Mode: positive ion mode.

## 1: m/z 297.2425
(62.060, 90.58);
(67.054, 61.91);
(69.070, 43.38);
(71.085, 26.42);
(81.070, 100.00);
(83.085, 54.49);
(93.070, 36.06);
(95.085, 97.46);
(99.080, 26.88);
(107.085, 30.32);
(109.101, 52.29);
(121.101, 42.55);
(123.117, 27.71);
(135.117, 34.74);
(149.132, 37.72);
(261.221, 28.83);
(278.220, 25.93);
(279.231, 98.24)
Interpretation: A weak lead: FA 18:2;O, C18H32O3, [M+H]+. Retention 5.6 min.
Peak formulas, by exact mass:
  67.054 = C5H7+
  69.070 = C5H9+
  71.085 = C5H11+
  81.070 = C6H9+
  83.085 = C6H11+
  93.070 = C7H9+
  95.085 = C7H11+
  99.080 = C6H11O+
  107.085 = C8H11+
  109.101 = C8H13+
  123.117 = C9H15+
  135.117 = C10H15+
  149.132 = C11H17+
  261.221 = C18H29O+ loss of 2 H2O
  279.231 = C18H31O2+ loss of H2O

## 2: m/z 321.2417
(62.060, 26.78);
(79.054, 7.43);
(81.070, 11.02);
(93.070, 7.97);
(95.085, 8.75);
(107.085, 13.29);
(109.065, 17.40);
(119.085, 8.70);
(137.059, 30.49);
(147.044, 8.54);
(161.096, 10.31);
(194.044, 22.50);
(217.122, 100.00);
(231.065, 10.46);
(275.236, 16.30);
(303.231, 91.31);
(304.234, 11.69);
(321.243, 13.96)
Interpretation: Ion C20H33O3+, likely [M+H]+ of C20H32O3; structure open. This scan alone may not settle the call. Retention 5.5 min.
Peak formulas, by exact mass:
  79.054 = C6H7+
  81.070 = C6H9+
  93.070 = C7H9+
  95.085 = C7H11+
  107.085 = C8H11+
  109.065 = C7H9O+
  119.085 = C9H11+
  137.059 = C8H9O2+
  147.044 = C9H7O2+
  161.096 = C11H13O+
  275.236 = C19H31O+ loss of CH2O2
  303.231 = C20H31O2+ loss of H2O
  321.243 = precursor

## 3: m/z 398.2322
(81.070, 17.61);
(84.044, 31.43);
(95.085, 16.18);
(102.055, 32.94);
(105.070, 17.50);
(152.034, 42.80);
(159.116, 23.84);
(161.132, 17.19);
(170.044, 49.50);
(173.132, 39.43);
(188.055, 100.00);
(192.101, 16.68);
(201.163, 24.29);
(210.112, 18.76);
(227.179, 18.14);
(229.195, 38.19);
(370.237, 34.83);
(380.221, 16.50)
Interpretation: Precursor loses H2O to 380.221, CO to 370.237. Fragments with one fitting formula: 173.132 C13H17+, 170.044 C7H8NO4+, 161.132 C12H17+, 159.116 C12H15+, 105.070 C8H9+, 102.055 C4H8NO2+, 95.085 C7H11+, 84.044 C4H6NO+, 81.070 C6H9+. Retention 5.5 min.

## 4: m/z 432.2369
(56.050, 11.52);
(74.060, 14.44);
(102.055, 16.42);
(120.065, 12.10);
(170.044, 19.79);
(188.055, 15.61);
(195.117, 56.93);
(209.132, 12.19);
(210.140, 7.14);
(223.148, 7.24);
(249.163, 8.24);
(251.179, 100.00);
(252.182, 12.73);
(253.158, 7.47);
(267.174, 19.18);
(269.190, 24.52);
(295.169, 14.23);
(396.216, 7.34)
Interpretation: Ion C24H34NO6+, likely [M+H]+ of C24H33NO6; structure open. This scan alone may not settle the call. Retention 5.1 min.
Peak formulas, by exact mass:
  56.050 = C3H6N+
  74.060 = C3H8NO+
  102.055 = C4H8NO2+
  120.065 = C4H10NO3+
  170.044 = C7H8NO4+
  188.055 = C7H10NO5+
  195.117 = C15H15+
  209.132 = C16H17+
  223.148 = C17H19+
  249.163 = C19H21+
  251.179 = C19H23+
  253.158 = C18H21O+
  267.174 = C19H23O+
  269.190 = C19H25O+
  295.169 = C20H23O2+
  396.216 = C24H30NO4+ loss of 2 H2O

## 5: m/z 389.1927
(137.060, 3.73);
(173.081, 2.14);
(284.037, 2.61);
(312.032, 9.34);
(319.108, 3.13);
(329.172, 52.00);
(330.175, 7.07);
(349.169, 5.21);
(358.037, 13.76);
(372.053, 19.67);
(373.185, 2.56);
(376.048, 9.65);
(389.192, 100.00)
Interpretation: The ion is C20H30NaO6+. This scan alone may not settle the call. Retention 5.1 min.

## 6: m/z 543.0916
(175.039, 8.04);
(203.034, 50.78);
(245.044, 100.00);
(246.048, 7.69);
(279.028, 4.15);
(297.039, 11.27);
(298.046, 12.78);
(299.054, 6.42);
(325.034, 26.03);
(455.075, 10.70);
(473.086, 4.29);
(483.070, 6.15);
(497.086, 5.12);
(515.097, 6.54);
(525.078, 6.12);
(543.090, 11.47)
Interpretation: Ion C29H19O11+, likely [M+H]+ of C29H18O11; structure open. Retention 5.2 min.
Peak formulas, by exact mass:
  175.039 = C10H7O3+
  203.034 = C11H7O4+
  245.044 = C13H9O5+
  297.039 = C16H9O6+
  298.046 = C16H10O6+•
  299.054 = C16H11O6+
  325.034 = C17H9O7+
  455.075 = C26H15O8+ loss of C3H4O3
  473.086 = C26H17O9+ loss of C3H2O2
  483.070 = C27H15O9+ loss of C2H4O2
  497.086 = C28H17O9+ loss of CH2O2
  515.097 = C28H19O10+ loss of CO
  543.090 = precursor

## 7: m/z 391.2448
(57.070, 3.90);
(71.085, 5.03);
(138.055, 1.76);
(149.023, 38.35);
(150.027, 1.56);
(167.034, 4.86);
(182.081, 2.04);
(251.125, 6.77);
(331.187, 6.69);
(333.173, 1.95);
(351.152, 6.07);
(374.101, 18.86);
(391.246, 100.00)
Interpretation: Ion formula probably C21H36NaO5+. Retention 5.6 min.
Peak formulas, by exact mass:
  57.070 = C4H9+
  71.085 = C5H11+
  149.023 = C8H5O3+
  167.034 = C8H7O4+
  251.125 = C12H20NaO4+
  331.187 = C18H28NaO4+ loss of C3H8O
  391.246 = precursor

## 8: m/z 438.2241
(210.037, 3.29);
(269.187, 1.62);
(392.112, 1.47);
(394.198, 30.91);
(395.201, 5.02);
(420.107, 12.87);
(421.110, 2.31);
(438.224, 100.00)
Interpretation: Ion C24H33NNaO5+, likely [M+Na]+ of C24H33NO5; structure open. Retention 5.3 min.
Peak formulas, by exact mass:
  210.037 = C7H9NNaO5+
  269.187 = C17H26NaO+
  394.198 = C22H29NNaO4+ loss of C2H4O
  438.224 = precursor

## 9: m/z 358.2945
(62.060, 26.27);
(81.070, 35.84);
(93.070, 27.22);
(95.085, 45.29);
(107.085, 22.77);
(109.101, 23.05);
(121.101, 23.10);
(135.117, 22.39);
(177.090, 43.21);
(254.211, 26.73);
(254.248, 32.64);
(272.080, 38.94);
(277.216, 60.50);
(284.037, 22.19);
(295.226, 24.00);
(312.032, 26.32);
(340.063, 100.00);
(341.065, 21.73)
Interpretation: Ion formula probably C20H40NO4+. Retention 5.3 min.
Peak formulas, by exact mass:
  62.060 = C2H8NO+
  81.070 = C6H9+
  93.070 = C7H9+
  95.085 = C7H11+
  107.085 = C8H11+
  109.101 = C8H13+
  135.117 = C10H15+
  177.090 = C11H13O2+
  254.211 = C15H28NO2+
  254.248 = C16H32NO+
  277.216 = C18H29O2+ loss of C2H11NO2
  295.226 = C18H31O3+ loss of C2H9NO

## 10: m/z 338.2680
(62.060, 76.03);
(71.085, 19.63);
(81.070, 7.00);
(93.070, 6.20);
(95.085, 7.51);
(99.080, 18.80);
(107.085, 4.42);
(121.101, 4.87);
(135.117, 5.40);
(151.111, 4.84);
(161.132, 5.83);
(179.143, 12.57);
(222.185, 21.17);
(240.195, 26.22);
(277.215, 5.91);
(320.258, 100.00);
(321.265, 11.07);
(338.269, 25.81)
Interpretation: Probably NAE 18:3;O, C20H35NO3, as [M+H]+. Retention 5.8 min.
Peak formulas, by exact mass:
  62.060 = C2H8NO+
  71.085 = C5H11+
  81.070 = C6H9+
  93.070 = C7H9+
  95.085 = C7H11+
  99.080 = C6H11O+
  107.085 = C8H11+
  135.117 = C10H15+
  151.111 = C10H15O+
  161.132 = C12H17+
  179.143 = C12H19O+
  222.185 = C14H24NO+
  240.195 = C14H26NO2+ loss of C6H10O
  277.215 = C18H29O2+ loss of C2H7NO
  320.258 = C20H34NO2+ loss of H2O
  321.265 = C20H35NO2+•
  338.269 = precursor

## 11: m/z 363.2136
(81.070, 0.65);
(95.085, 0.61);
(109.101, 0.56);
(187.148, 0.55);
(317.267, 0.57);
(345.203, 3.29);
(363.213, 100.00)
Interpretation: Ion formula probably C19H32NaO5+. Retention 5.8 min.
Peak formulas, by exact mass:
  81.070 = C6H9+
  95.085 = C7H11+
  109.101 = C8H13+
  187.148 = C14H19+
  345.203 = C19H30NaO4+ loss of H2O
  363.213 = precursor
Chance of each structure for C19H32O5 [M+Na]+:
  0.12 CCCCCC(O)C=CC1OCC(O)C1CC=CCCCC(=O)O
  0.88 something else

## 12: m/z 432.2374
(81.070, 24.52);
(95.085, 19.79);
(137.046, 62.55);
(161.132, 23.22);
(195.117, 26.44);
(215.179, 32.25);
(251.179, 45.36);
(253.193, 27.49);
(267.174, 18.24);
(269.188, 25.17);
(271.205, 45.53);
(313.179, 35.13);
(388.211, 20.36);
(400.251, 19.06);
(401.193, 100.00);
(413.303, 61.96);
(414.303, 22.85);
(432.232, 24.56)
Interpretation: Ion formula probably C24H34NO6+. Retention 5.3 min.
Peak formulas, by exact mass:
  81.070 = C6H9+
  95.085 = C7H11+
  161.132 = C12H17+
  195.117 = C15H15+
  215.179 = C16H23+
  251.179 = C19H23+
  267.174 = C19H23O+
  271.205 = C19H27O+
  313.179 = C20H25O3+
  388.211 = C22H30NO5+ loss of C2H4O
  432.232 = precursor

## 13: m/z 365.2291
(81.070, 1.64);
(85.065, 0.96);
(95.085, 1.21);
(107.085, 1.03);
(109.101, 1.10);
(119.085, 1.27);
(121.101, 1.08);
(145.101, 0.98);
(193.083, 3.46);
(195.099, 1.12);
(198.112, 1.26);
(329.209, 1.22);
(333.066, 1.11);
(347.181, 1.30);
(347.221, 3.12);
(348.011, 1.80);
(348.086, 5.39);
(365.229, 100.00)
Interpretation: Fragments with one fitting formula: 145.101 C11H13+, 119.085 C9H11+, 109.101 C8H13+, 107.085 C8H11+, 95.085 C7H11+, 85.065 C5H9O+, 81.070 C6H9+. Retention 5.0 min.

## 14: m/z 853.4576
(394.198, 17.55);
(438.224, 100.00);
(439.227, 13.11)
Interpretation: Ion formula probably C48H66N2NaO10+. Another ion of the same compound would help confirm this. Retention 5.3 min.
Peak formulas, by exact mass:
  394.198 = C22H29NNaO4+
  438.224 = C24H33NNaO5+

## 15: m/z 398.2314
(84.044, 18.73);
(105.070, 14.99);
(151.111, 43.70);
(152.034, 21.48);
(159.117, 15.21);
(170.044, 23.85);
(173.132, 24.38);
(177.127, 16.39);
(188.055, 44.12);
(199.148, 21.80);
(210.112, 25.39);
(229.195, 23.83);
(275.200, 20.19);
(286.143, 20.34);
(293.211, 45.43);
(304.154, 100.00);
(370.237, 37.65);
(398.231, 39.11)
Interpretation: Ion formula probably C24H32NO4+. Retention 5.7 min.
Peak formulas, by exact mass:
  84.044 = C4H6NO+
  105.070 = C8H9+
  151.111 = C10H15O+
  152.034 = C7H6NO3+
  159.117 = C12H15+
  170.044 = C7H8NO4+
  173.132 = C13H17+
  177.127 = C12H17O+
  199.148 = C15H19+
  210.112 = C11H16NO3+
  229.195 = C17H25+
  275.200 = C18H27O2+
  286.143 = C17H20NO3+
  293.211 = C18H29O3+
  304.154 = C17H22NO4+ loss of C7H10
  370.237 = C23H32NO3+ loss of CO
  398.231 = precursor
Chance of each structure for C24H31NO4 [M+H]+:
  0.14 Altercrasin E, CC=CC1C=C2C=CC3CC(C)CCC3C2(C)C(=O)C12C(=O)NC(C(C)O)C2=O
  0.07 CC=CC=CC1C=CC2CC(C)C=CC2C1(C)C(O)=C1C(=O)NC(C(C)O)C1=O (in silico)
  0.79 something else

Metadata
Sample origin: Alternaria
Instrument: Q Exactive
Sample: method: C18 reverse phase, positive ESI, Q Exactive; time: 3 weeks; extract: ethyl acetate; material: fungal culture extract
Data set: Chemical and Genetic Fungal Diversity
Repository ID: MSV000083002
